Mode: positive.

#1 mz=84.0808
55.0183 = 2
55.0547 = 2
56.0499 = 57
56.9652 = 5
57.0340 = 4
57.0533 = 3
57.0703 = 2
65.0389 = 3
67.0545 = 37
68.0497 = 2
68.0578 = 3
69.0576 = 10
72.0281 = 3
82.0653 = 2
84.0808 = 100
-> Ion C5H10N+, likely [M+H]+ of C5H9N; structure open. (p = 0.83). RT = 0.3 min.
Peak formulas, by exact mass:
- 84.0808: C5H10N+ precursor
- 67.0545: C5H7+ loss of NH3
- 57.0703: C4H9+ loss of HCN
- 56.0499: C3H6N+ loss of C2H4

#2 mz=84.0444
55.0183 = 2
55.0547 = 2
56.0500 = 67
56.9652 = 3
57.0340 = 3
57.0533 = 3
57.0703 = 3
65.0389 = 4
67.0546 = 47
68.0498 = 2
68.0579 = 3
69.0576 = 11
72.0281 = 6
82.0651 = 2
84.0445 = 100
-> Best ion formula, uncertain: C4H6NO+. The call may need more than this one scan. (p = 0.69). RT = 0.3 min.
Peak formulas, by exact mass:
- 84.0445: C4H6NO+ precursor
- 57.0340: C3H5O+ loss of HCN
- 56.0500: C3H6N+ loss of CO

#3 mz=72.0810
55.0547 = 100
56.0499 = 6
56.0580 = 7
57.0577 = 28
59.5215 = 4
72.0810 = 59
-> Composition C4H10N+; not identified further. May be an in-source fragment. (p = 1.00). RT = 0.3 min.
Peak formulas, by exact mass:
- 72.0810: C4H10N+ precursor
- 56.0499: C3H6N+ loss of CH4
- 55.0547: C4H7+ loss of NH3

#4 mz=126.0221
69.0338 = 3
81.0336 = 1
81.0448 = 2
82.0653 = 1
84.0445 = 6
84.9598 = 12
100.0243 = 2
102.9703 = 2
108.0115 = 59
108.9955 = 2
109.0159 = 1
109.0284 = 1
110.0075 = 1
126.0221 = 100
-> [M+H]+ of C2H7NO3S; best candidate, uncertain: Taurine, NCCS(=O)(=O)O. (p = 0.66). RT = 0.3 min.
Candidates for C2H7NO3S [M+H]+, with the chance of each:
- 0.66 Taurine, NCCS(=O)(=O)O
- 0.34 something else
Peak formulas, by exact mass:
- 126.0221: C2H8NO3S+ precursor
- 108.0115: C2H6NO2S+ loss of H2O

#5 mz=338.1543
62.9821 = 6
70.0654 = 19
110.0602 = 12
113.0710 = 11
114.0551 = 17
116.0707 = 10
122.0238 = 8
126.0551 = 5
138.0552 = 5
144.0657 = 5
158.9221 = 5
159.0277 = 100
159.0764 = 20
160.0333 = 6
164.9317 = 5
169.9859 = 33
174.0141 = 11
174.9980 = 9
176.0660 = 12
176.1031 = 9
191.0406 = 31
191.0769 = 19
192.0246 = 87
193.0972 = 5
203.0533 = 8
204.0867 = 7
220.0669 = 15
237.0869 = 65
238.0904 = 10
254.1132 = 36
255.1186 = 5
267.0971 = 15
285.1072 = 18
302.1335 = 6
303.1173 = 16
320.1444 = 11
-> Ion C12H24N3O8+, likely [M+H]+ of C12H23N3O8; structure open. (p = 0.86). RT = 0.3 min.
Candidates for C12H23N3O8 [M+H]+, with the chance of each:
- 0.10 NC(=O)NCCCC(NCC(=O)C(O)C(O)C(O)CO)C(=O)O (in silico)
- 0.90 something else
Peak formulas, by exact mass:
- 320.1444: C12H22N3O7+ loss of H2O
- 303.1173: C12H19N2O7+ loss of H2O + NH3
- 302.1335: C12H20N3O6+ loss of 2 H2O
- 285.1072: C12H17N2O6+ loss of 2 H2O + NH3
- 267.0971: C12H15N2O5+ loss of H9NO3
- 254.1132: C11H16N3O4+ loss of CH8O4
- 237.0869: C11H13N2O4+ loss of CH11NO4
- 204.0867: C8H14NO5+ loss of C4H10N2O3
- 193.0972: C10H13N2O2+ loss of C2H11NO6
- 192.0246: C4H6N3O6+ loss of C8H18O2
- 176.1031: C6H14N3O3+ loss of C6H10O5
- 176.0660: C5H10N3O4+ loss of C7H14O4
- 174.9980: C4H3N2O6+ loss of C8H21NO2
- 174.0141: C4H4N3O5+ loss of C8H20O3
- 159.0764: C6H11N2O3+ loss of C6H13NO5
- 159.0277: C4H5N3O4+•
- 144.0657: C6H10NO3+ loss of C6H14N2O5
- 138.0552: C7H8NO2+
- 126.0551: C6H8NO2+
- 122.0238: C6H4NO2+
- 116.0707: C5H10NO2+
- 114.0551: C5H8NO2+
- 113.0710: C5H9N2O+
- 110.0602: C6H8NO+
- 70.0654: C4H8N+

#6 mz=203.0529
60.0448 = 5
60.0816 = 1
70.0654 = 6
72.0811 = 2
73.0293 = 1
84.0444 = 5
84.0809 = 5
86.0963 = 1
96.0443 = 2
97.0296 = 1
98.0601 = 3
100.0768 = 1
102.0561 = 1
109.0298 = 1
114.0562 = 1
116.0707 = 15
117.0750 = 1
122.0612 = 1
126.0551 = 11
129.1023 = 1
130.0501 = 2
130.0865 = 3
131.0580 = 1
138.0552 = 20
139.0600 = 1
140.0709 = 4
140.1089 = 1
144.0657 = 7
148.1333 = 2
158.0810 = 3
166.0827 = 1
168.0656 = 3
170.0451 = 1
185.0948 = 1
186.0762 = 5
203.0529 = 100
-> By mass alone: 130.0501 C5H8NO3+, 84.0444 C4H6NO+, 60.0448 C2H6NO+. Often a marker: 84.0444 (glutamate or glutamine fragment); isomers are possible. No confident formula. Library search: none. RT = 0.3 min

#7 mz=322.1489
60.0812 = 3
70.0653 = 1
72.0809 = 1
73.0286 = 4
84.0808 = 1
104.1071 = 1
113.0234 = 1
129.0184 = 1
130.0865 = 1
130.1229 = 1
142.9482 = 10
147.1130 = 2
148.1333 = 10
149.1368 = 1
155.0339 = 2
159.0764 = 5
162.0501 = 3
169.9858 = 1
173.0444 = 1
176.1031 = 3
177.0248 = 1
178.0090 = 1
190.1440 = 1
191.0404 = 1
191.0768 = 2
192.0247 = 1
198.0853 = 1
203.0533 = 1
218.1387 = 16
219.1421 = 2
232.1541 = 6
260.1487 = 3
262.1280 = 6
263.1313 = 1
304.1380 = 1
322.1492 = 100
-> Best ion formula, uncertain: C13H24NO8+. (p = 0.75). RT = 0.3 min.
Peak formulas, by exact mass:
- 322.1492: C13H24NO8+ precursor
- 304.1380: C13H22NO7+ loss of H2O
- 262.1280: C11H20NO6+ loss of C2H4O2
- 260.1487: C12H22NO5+ loss of CH2O3
- 232.1541: C11H22NO4+ loss of C2H2O4
- 218.1387: C10H20NO4+ loss of C3H4O4
- 190.1440: C9H20NO3+ loss of C4H4O5
- 173.0444: C7H9O5+ loss of C6H15NO3
- 155.0339: C7H7O4+ loss of C6H17NO4
- 148.1333: C7H18NO2+ loss of C6H6O6
- 130.1229: C7H16NO+ loss of C6H8O7
- 130.0865: C6H12NO2+ loss of C7H12O6
- 129.0184: C5H5O4+ loss of C8H19NO4
- 113.0234: C5H5O3+
- 104.1071: C5H14NO+
- 84.0808: C5H10N+
- 73.0286: C3H5O2+
- 72.0809: C4H10N+
- 70.0653: C4H8N+
- 60.0812: C3H10N+

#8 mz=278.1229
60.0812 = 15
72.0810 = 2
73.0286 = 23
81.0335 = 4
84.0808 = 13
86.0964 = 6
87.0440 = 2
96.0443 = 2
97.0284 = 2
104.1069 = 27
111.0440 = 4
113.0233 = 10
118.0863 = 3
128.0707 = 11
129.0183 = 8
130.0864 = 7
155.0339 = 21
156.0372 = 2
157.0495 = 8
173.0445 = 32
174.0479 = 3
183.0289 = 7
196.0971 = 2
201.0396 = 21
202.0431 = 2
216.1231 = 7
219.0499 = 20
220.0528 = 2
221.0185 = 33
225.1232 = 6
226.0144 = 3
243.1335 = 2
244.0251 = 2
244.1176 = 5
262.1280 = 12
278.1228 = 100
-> Best ion formula, uncertain: C11H20NO7+. (p = 0.88). RT = 0.3 min.
Candidates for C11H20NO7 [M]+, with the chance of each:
- 0.30 C[N+](C)(C)CCOC(=O)CC(O)(CC(=O)O)C(=O)O
- 0.11 C[N+](C)(C)CCOC(=O)C(O)(CC(=O)O)CC(=O)O
- 0.11 C[N+](C)(C)CCOC(=O)CC(C(=O)O)C(O)C(=O)O
- 0.07 C[N+](C)(C)CCOC(=O)C(O)C(CC(=O)O)C(=O)O
- 0.41 something else
Peak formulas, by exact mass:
- 278.1228: C11H20NO7+ precursor
- 219.0499: C8H11O7+ loss of C3H9N
- 216.1231: C10H18NO4+ loss of CH2O3
- 201.0396: C8H9O6+ loss of C3H11NO
- 196.0971: C10H14NO3+ loss of CH6O4
- 183.0289: C8H7O5+ loss of C3H13NO2
- 173.0445: C7H9O5+ loss of C4H11NO2
- 157.0495: C7H9O4+ loss of C4H11NO3
- 130.0864: C6H12NO2+ loss of C5H8O5
- 129.0183: C5H5O4+ loss of C6H15NO3
- 128.0707: C6H10NO2+ loss of C5H10O5
- 118.0863: C5H12NO2+ loss of C6H8O5
- 113.0233: C5H5O3+ loss of C6H15NO4
- 111.0440: C6H7O2+ loss of C5H13NO5
- 104.1069: C5H14NO+ loss of C6H6O6
- 97.0284: C5H5O2+ loss of C6H15NO5
- 96.0443: C5H6NO+ loss of C6H14O6
- 87.0440: C4H7O2+ loss of C7H13NO5
- 86.0964: C5H12N+ loss of C6H8O7
- 84.0808: C5H10N+ loss of C6H10O7
- 81.0335: C5H5O+ loss of C6H15NO6
- 73.0286: C3H5O2+
- 72.0810: C4H10N+
- 60.0812: C3H10N+

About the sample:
Source: Mus musculus
Acquired on: Q-Exactive
Preparation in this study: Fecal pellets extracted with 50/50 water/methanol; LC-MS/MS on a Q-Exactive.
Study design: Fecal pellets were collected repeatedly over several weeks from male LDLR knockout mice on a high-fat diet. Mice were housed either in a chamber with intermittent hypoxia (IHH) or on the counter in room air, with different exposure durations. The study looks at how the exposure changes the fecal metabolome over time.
Run details: medium: high-fat diet; treatment: intermittent hypoxia (IHH); dose: 8 weeks; material: feces; extract: 50/50 water/methanol; setting: In chamber; genotype: LDLR knockout; latitude and longitude as deposited: 32.84 N, 117.26 W; time: collection 15; cage: 1
Study: Mouse Fecal Metabolites
